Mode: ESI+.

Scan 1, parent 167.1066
81.0704(0.232)[C6H9+]  84.9601(1.000)  93.0702(0.289)[C7H9+]  95.0858(0.237)[C7H11+]  107.0858(0.858)[C8H11+]
109.0649(0.277)[C7H9O+]  116.9662(0.478)  121.1012(0.522)  123.0805(0.182)[C8H11O+]  128.9508(0.291)
139.9821(0.476)  144.9608(0.215)  146.9610(0.184)  167.1060(0.280)[C10H15O2+ (precursor)]
Identity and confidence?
Ion C10H15O2+, likely [M+H]+ of C10H14O2; structure open. tR 183 s.

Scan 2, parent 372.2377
57.0706(0.090)[C4H9+]  74.0970(1.000)[C4H12N+]  75.1003(0.045)  81.0705(0.037)  107.0855(0.033)
123.1170(0.055)[C9H15+]  133.1011(0.033)  159.0647(0.053)[C7H11O4+]  209.1325(0.030)  216.1227(0.131)[C10H18NO4+]
251.1795(0.068)  269.1892(0.045)  297.1842(0.039)  315.1932(0.039)
Best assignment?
Best ion formula, uncertain: C19H34NO6+. A better scan would help confirm this. tR 184 s.

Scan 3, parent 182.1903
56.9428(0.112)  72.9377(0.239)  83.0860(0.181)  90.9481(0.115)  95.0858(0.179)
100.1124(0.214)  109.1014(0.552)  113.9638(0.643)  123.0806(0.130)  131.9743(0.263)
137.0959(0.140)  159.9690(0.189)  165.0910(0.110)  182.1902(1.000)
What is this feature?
Composition C12H24N+; not identified further. tR 184 s.

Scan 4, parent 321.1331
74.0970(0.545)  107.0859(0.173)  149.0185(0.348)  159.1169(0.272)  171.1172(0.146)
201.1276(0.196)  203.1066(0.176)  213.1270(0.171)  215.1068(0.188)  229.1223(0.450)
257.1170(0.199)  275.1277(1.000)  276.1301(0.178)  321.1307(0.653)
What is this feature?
Neutral losses: CH2O2 to 275.1277, CH2O2 + H2O to 257.1170. Low-mass fragments fit 107.0859 C8H11+, 74.0970 C4H12N+. No formula scored well. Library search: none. tR 185 s.

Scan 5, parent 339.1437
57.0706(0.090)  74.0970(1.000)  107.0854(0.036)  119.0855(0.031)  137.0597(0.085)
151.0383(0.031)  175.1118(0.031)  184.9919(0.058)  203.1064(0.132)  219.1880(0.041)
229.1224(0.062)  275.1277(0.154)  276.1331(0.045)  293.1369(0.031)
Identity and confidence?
Ion C17H23O7+, likely [M+H]+ of C17H22O7; structure open. Some main peaks are unassigned, so the spectrum may be mixed. tR 185 s.

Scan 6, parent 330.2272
57.0705(0.104)[C4H9+]  74.0970(1.000)  81.0704(0.077)[C6H9+]  95.0857(0.077)[C7H11+]  107.0855(0.120)[C8H11+]
109.0649(0.091)[C7H9O+]  119.0856(0.092)[C9H11+]  121.1012(0.077)  123.0804(0.079)[C8H11O+]  137.0596(0.111)[C8H9O2+]
147.0802(0.089)  151.0751(0.086)[C9H11O2+]  163.0753(0.086)[C10H11O2+]  285.1851(0.080)
Identity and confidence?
Best ion formula, uncertain: C17H32NO5+. tR 185 s.

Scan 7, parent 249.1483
59.0498(0.570)[C3H7O+]  81.0704(0.496)[C6H9+]  93.0701(0.563)[C7H9+]  107.0858(0.544)[C8H11+]  119.0856(0.563)[C9H11+]
133.1014(0.496)  145.1009(0.539)  159.1168(1.000)  175.1118(0.567)[C12H15O+]  189.1267(0.435)[C13H17O+]
191.1065(0.479)[C12H15O2+]  203.1069(0.752)[C13H15O2+]  205.1224(0.457)[C13H17O2+]  249.1478(0.430)[C15H21O3+ (precursor)]
What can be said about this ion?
Ion C15H21O3+, likely [M+H]+ of C15H20O3; structure open. A better scan would help confirm this. tR 185 s.
Structure candidates for C15H20O3 [M+H]+, most likely first: Eremofortin B, CC(C)=C1CC2(C)C(=CC1=O)C1OC1C(O)C2C (in silico) 0.17; other 0.83

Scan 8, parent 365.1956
57.0705(0.086)[C4H9+]  60.0450(0.097)  74.0970(1.000)  107.0858(0.069)[C8H11+]  109.1016(0.120)[C8H13+]
119.0857(0.066)[C9H11+]  123.0442(0.195)[C7H7O2+]  137.0593(0.071)[C8H9O2+]  159.1169(0.068)  163.0752(0.188)[C10H11O2+]
227.1429(0.149)[C16H19O+]  245.1536(0.400)[C16H21O2+]  291.1589(0.186)[C17H23O4+]  365.1989(0.157)[C20H29O6+ (precursor)]
Best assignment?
Ion C20H29O6+, likely [M+H]+ of C20H28O6; structure open. tR 185 s.

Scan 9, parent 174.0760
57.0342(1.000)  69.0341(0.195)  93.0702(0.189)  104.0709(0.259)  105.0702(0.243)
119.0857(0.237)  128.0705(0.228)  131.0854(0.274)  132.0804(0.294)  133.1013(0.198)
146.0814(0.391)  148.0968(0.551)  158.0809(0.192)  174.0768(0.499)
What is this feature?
Best ion formula, uncertain: C7H12NO4+. tR 185 s.

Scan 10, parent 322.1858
74.0970(1.000)  95.0859(0.146)[C7H11+]  107.0857(0.186)[C8H11+]  121.1013(0.291)  147.1169(0.157)
153.0544(0.248)[C8H9O3+]  167.1066(0.179)[C10H15O2+]  173.1322(0.232)  213.1275(0.144)  217.1229(0.171)
231.1378(0.232)  259.1325(0.149)  261.1479(0.308)  279.1592(0.184)
What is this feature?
Best ion formula, uncertain: C14H28NO7+. The call may need more than this one scan. tR 186 s.

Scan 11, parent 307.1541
74.0969(0.665)  95.0859(0.230)[C7H11+]  107.0856(0.358)[C8H11+]  119.0855(0.238)[C9H11+]  121.1014(0.478)
123.0442(0.252)[C7H7O2+]  153.0547(0.382)[C8H9O3+]  157.1007(0.236)  173.1327(0.230)  217.1222(0.255)[C14H17O2+]
243.1380(0.387)[C16H19O2+]  245.1520(0.254)  261.1478(0.366)  307.1534(1.000)[C17H23O5+ (precursor)]
What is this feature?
Ion C17H23O5+, likely [M+H]+ of C17H22O5; structure open. tR 186 s.

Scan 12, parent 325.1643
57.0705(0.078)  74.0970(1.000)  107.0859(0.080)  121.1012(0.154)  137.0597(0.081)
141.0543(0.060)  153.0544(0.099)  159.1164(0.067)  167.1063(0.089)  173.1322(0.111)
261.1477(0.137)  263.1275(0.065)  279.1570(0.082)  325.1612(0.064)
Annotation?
Ion C17H25O6+, likely [M+H]+ of C17H24O6; structure open. Some main peaks are unassigned, so the spectrum may be mixed. tR 186 s.

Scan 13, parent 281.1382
57.0704(0.131)[C4H9+]  74.0970(1.000)  99.0444(0.250)[C5H7O2+]  105.0702(0.132)[C8H9+]  107.0857(0.145)[C8H11+]
109.0649(0.121)[C7H9O+]  119.0859(0.198)[C9H11+]  133.1012(0.140)  145.1013(0.135)  189.1268(0.156)[C13H17O+]
217.1220(0.174)[C14H17O2+]  235.1319(0.192)  263.1270(0.328)  281.1370(0.131)[C15H21O5+ (precursor)]
Best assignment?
Ion C15H21O5+, likely [M+H]+ of C15H20O5; structure open. tR 187 s.

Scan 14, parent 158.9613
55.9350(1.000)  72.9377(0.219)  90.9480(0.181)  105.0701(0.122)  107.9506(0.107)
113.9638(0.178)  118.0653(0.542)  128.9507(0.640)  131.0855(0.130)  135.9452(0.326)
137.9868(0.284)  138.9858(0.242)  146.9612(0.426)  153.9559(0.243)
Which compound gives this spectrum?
Reads as inorganic or metal-containing ion. tR 187 s.

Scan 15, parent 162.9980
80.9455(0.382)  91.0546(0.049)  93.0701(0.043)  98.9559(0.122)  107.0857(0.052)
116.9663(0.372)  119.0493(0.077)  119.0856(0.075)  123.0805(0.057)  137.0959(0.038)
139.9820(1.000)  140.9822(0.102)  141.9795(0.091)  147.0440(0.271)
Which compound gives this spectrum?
Reads as inorganic or metal-containing ion. A better scan would help confirm this. tR 187 s.

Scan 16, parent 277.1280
69.0341(1.000)[C4H5O+]  74.0969(0.699)  87.0445(0.917)[C4H7O2+]  105.0547(0.223)[C4H9O3+]  105.0702(0.148)[C8H9+]
107.0860(0.179)[C8H11+]  119.0855(0.162)[C9H11+]  133.1009(0.153)  145.1012(0.212)  159.1167(0.219)
187.1116(0.147)  201.1632(0.159)  213.1265(0.140)  231.1366(0.150)
Which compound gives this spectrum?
Tentatively 3R-[3R-(3R-Hydroxybutyryloxy)-butyryloxy)buteric acid, CC(O)CC(=O)OC(C)CC(=O)OC(C)CC(=O)O or a related isomer (C12H20O7, [M+H]+). tR 188 s.
Structure candidates for C12H20O7 [M+H]+, most likely first: 3R-[3R-(3R-Hydroxybutyryloxy)-butyryloxy)buteric acid, CC(O)CC(=O)OC(C)CC(=O)OC(C)CC(=O)O 0.29; other 0.71

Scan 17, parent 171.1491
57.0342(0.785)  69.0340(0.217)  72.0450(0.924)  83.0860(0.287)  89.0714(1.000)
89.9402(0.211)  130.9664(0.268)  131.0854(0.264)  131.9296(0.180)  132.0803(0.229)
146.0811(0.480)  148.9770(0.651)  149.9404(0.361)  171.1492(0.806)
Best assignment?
Ion C9H19N2O+, likely [M+H]+ of C9H18N2O; structure open. tR 188 s.

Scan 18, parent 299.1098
74.0970(1.000)  85.0653(0.176)[C5H9O+]  95.0859(0.155)[C7H11+]  99.0442(0.135)[C5H7O2+]  107.0858(0.264)[C8H11+]
119.0857(0.157)[C9H11+]  145.1014(0.258)  147.0806(0.240)  147.1169(0.124)  161.0962(0.130)[C11H13O+]
171.1167(0.133)  187.1114(0.128)  211.1120(0.168)  255.1739(0.136)
Which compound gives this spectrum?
Ion C12H20NaO7+, likely [M+Na]+ of C12H20O7; structure open. A better scan would help confirm this. tR 190 s.
Structure candidates for C12H20O7 [M+Na]+, most likely first: 3R-[3R-(3R-Hydroxybutyryloxy)-butyryloxy)buteric acid, CC(O)CC(=O)OC(C)CC(=O)OC(C)CC(=O)O 0.26; other 0.74

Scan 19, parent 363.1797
57.0706(0.125)[C4H9+]  74.0970(1.000)  81.0702(0.119)[C6H9+]  95.0861(0.141)[C7H11+]  107.0857(0.225)[C8H11+]
119.0857(0.135)[C9H11+]  121.1013(0.141)  133.1013(0.118)  135.0802(0.119)[C9H11O+]  145.1008(0.116)
149.0961(0.131)  213.1275(0.149)[C15H17O+]  261.1480(0.114)[C16H21O3+]  363.1808(0.280)[C20H27O6+ (precursor)]
Which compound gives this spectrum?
Composition C20H27O6+; not identified further. tR 190 s.

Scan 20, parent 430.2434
57.0706(0.106)[C4H9+]  74.0970(1.000)[C4H12N+]  75.1002(0.053)  81.0703(0.168)[C6H9+]  84.0814(0.129)[C5H10N+]
99.0444(0.122)[C5H7O2+]  102.0916(0.126)[C5H12NO+]  115.0392(0.207)[C5H7O3+]  123.1169(0.317)[C9H15+]  159.0652(0.324)[C7H11O4+]
216.1230(0.977)[C10H18NO4+]  217.1267(0.121)  242.1385(0.055)[C12H20NO4+]  430.2455(0.081)[C21H36NO8+ (precursor)]
What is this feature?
Tentatively COC(=O)CCC(=O)OCCN1C(C)(C)CC(OC(=O)CCC(=O)OC)CC1(C)C or a related isomer (C21H35NO8, [M+H]+). tR 190 s.
Structure candidates for C21H35NO8 [M+H]+, most likely first: COC(=O)CCC(=O)OCCN1C(C)(C)CC(OC(=O)CCC(=O)OC)CC1(C)C 0.30; CC1(C)CC(OC(=O)CCCC(=O)O)CC(C)(C)N1CCOC(=O)CCCC(=O)O (in silico) 0.09; other 0.61

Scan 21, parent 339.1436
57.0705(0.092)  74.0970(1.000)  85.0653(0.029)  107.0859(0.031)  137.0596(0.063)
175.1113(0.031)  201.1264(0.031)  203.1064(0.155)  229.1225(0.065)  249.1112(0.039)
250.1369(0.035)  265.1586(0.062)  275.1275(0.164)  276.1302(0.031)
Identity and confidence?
Ion C17H23O7+, likely [M+H]+ of C17H22O7; structure open. Some main peaks are unassigned, so the spectrum may be mixed. tR 190 s.

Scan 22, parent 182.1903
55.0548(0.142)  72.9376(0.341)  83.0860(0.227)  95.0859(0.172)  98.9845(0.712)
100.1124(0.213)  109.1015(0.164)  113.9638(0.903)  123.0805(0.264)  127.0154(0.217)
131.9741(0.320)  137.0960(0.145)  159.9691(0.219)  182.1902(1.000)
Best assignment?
Best ion formula, uncertain: C12H24N+. Some main peaks are unassigned, so the spectrum may be mixed. tR 190 s.

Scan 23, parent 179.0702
55.0185(0.424)[C3H3O+]  91.0547(0.200)[C7H7+]  93.0702(0.132)[C7H9+]  100.1123(0.143)  105.0702(0.234)[C8H9+]
107.0858(0.114)[C8H11+]  119.0494(0.447)[C8H7O+]  121.1012(0.272)  123.0442(0.342)[C7H7O2+]  133.0650(0.272)[C9H9O+]
139.9821(0.122)  147.0440(1.000)[C9H7O2+]  161.0597(0.628)[C10H9O2+]  179.0705(0.491)[C10H11O3+ (precursor)]
Identity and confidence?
[M+H]+ of C10H10O3; probably Coniferyl aldehyde, COc1cc(C=CC=O)ccc1O or a near isomer. tR 190 s.
Structure candidates for C10H10O3 [M+H]+, most likely first: Coniferyl aldehyde, COc1cc(C=CC=O)ccc1O 0.37; 3-(3-hydroxy-4-methoxyphenyl)prop-2-enal, COc1ccc(C=CC=O)cc1O 0.07; 3-(2-hydroxy-3-methoxyphenyl)prop-2-enal, COc1cccc(C=CC=O)c1O 0.04; other 0.52

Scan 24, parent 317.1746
74.0969(1.000)  93.0702(0.232)[C7H9+]  107.0855(0.334)[C8H11+]  119.0857(0.248)[C9H11+]  135.0802(0.288)[C9H11O+]
147.0802(0.239)  149.0959(0.237)  163.0752(0.293)[C10H11O2+]  173.0953(0.236)[C12H13O+]  211.1115(0.229)[C15H15O+]
213.1268(0.244)[C15H17O+]  273.1472(0.286)  299.1631(0.245)  317.1730(0.350)[C19H25O4+ (precursor)]
Identity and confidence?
Composition C19H25O4+; not identified further. tR 191 s.

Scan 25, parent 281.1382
74.0970(1.000)  93.0702(0.345)[C7H9+]  95.0860(0.284)[C7H11+]  99.0443(0.399)[C5H7O2+]  107.0858(0.388)[C8H11+]
145.1008(0.337)  147.1169(0.297)  161.0956(0.304)[C11H13O+]  175.1113(0.298)[C12H15O+]  189.1268(0.294)[C13H17O+]
217.1218(0.474)[C14H17O2+]  218.2715(0.359)  235.1319(0.493)  263.1272(0.867)[C15H19O4+]
What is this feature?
Ion C15H21O5+, likely [M+H]+ of C15H20O5; structure open. tR 192 s.

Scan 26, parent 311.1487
74.0970(1.000)  81.0704(0.096)[C6H9+]  105.0698(0.083)[C8H9+]  107.0857(0.094)[C8H11+]  137.0961(0.099)[C9H13O+]
145.1006(0.089)  159.1170(0.131)  175.1118(0.147)[C12H15O+]  187.1110(0.114)[C13H15O+]  195.1167(0.094)[C15H15+]
203.1060(0.137)[C13H15O2+]  231.1013(0.318)[C14H15O3+]  247.1324(0.110)[C15H19O3+]  249.1118(0.102)[C14H17O4+]
What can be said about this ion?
Ion C16H23O6+, likely [M+H]+ of C16H22O6; structure open. tR 193 s.

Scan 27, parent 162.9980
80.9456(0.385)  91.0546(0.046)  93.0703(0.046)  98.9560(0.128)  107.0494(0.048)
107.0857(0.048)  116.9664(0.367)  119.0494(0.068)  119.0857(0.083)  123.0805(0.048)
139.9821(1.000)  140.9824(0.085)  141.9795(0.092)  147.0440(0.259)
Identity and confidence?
Reads as inorganic or metal-containing ion. A better scan would help confirm this. tR 193 s.

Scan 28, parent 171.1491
55.0549(0.124)[C4H7+]  57.0342(0.301)[C3H5O+]  72.0450(0.957)[C3H6NO+]  83.0861(0.256)[C6H11+]  89.0714(1.000)[C3H9N2O+]
89.9403(0.075)  90.9038(0.073)  130.9664(0.092)  131.0860(0.075)  132.0806(0.077)
146.0813(0.166)  148.9770(0.229)  149.9405(0.141)  171.1492(0.820)[C9H19N2O+ (precursor)]
Best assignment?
Ion C9H19N2O+, likely [M+H]+ of C9H18N2O; structure open. tR 194 s.

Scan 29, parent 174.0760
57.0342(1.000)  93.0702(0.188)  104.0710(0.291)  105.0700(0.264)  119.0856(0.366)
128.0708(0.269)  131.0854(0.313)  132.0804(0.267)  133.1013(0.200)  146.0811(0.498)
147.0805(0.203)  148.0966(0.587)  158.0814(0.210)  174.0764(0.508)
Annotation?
Composition C7H12NO4+; not identified further. tR 195 s.

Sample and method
Source given for the study: environmental samples
Mass spectrometer: Q Exactive HF
Preparation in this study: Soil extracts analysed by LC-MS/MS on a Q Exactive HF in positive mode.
Method: positive mode LC-MS/MS, Q Exactive HF
Material: forest soil
Setting: forest
Dataset: Tuebingen Forest Soil Meta-Metabolome
